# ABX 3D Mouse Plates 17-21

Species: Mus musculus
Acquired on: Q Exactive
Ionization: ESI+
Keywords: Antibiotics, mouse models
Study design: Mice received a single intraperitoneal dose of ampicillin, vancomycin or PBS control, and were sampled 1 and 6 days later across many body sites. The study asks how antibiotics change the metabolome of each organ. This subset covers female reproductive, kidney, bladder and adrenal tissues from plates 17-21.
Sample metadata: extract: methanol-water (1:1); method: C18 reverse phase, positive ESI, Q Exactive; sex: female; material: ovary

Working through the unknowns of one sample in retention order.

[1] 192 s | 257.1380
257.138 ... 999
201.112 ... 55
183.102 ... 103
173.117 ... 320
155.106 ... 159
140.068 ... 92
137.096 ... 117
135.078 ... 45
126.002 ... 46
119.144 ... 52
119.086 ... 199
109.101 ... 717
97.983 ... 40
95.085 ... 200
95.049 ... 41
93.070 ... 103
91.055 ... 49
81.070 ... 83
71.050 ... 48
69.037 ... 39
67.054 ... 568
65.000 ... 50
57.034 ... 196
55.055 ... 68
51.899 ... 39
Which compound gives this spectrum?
Tentative composition C13H21O5+.
Peaks: 257.138: C13H21O5+ (precursor) | 201.112: C10H17O4+ (C3H4O lost) | 183.102: C10H15O3+ (C3H6O2 lost) | 173.117: C9H17O3+ (C4H4O2 lost) | 155.106: C9H15O2+ (C4H6O3 lost) | 137.096: C9H13O+ (C4H8O4 lost) | 119.086: C9H11+ (C4H10O5 lost) | 109.101: C8H13+ (C5H8O5 lost) | 95.085: C7H11+ (C6H10O5 lost) | 95.049: C6H7O+ (C7H14O4 lost) | 93.070: C7H9+ (C6H12O5 lost) | 91.055: C7H7+ (C6H14O5 lost) | 81.070: C6H9+ (C7H12O5 lost) | 71.050: C4H7O+ (C9H14O4 lost) | 67.054: C5H7+ (C8H14O5 lost) | 57.034: C3H5O+ | 55.055: C4H7+

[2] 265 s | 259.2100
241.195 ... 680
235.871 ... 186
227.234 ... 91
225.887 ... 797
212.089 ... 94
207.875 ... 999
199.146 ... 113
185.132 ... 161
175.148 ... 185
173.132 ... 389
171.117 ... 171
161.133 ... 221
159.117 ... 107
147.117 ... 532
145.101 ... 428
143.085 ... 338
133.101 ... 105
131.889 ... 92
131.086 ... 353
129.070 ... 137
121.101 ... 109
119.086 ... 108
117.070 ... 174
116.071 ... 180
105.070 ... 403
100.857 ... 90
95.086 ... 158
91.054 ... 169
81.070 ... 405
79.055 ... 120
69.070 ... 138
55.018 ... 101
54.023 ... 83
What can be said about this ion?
Small ions: 69.070 C5H9+, 55.018 C3H3O+.

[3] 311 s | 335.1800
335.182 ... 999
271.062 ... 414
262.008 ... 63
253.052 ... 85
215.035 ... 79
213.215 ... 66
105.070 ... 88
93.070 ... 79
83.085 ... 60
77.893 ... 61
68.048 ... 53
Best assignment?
Small ions: 105.070 C8H9+, 93.070 C7H9+, 83.085 C6H11+.

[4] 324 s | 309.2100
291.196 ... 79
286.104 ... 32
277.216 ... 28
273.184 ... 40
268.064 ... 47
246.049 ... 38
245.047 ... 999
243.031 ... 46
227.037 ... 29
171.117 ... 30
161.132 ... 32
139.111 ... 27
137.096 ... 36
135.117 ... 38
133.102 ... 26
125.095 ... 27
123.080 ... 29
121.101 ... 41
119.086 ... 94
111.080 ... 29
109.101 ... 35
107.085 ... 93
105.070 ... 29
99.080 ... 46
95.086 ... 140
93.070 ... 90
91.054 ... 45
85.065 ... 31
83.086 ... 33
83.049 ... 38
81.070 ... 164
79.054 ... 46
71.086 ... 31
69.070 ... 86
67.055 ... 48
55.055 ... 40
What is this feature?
Small ions: 119.086 C9H11+, 107.085 C8H11+, 95.086 C7H11+, 93.070 C7H9+, 81.070 C6H9+, 69.070 C5H9+.

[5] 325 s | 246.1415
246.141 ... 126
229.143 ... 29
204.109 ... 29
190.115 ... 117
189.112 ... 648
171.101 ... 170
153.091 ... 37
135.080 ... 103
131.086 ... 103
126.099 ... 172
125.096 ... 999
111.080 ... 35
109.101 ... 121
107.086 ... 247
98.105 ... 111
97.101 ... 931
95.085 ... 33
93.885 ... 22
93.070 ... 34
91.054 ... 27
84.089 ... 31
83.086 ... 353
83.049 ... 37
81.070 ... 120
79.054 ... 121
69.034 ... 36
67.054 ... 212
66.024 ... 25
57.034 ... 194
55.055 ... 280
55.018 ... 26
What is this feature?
Tentative composition C12H21O5+. What was isolated is the M+1 isotope of that ion.

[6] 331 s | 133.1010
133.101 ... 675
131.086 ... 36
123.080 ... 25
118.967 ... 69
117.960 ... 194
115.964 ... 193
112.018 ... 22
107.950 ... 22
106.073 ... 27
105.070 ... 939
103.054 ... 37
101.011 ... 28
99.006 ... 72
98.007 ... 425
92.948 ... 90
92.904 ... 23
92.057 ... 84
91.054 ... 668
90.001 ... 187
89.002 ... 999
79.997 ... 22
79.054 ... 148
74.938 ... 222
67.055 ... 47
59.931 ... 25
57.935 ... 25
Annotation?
Ion formula C10H13+; adduct and structure open.

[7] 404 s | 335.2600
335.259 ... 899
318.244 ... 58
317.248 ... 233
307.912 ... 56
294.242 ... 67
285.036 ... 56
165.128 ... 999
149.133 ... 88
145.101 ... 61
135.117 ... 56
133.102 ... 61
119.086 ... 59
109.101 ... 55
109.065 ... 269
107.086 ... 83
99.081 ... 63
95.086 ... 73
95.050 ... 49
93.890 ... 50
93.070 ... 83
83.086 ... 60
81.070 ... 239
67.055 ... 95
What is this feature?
Small ions: 165.128 C11H17O+, 149.133 C11H17+, 145.101 C11H13+, 135.117 C10H15+, 133.102 C10H13+, 119.086 C9H11+, 109.101 C8H13+, 109.065 C7H9O+, 107.086 C8H11+, 95.086 C7H11+, 93.070 C7H9+, 83.086 C6H11+, 81.070 C6H9+, 67.055 C5H7+.

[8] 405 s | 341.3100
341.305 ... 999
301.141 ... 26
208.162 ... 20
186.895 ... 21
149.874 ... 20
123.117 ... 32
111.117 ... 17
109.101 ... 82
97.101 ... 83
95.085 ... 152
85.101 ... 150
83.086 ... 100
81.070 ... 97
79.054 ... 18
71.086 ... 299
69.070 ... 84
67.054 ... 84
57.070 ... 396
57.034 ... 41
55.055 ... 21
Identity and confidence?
Small ions: 123.117 C9H15+, 109.101 C8H13+, 97.101 C7H13+, 95.085 C7H11+, 85.101 C6H13+, 83.086 C6H11+, 81.070 C6H9+, 71.086 C5H11+, 69.070 C5H9+, 67.054 C5H7+, 57.070 C4H9+, 57.034 C3H5O+, 55.055 C4H7+.

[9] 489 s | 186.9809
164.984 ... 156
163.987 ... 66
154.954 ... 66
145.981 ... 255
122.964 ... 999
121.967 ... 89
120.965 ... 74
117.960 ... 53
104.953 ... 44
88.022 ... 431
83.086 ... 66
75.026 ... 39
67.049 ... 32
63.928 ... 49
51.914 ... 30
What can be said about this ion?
Reads as inorganic or metal-containing ion.
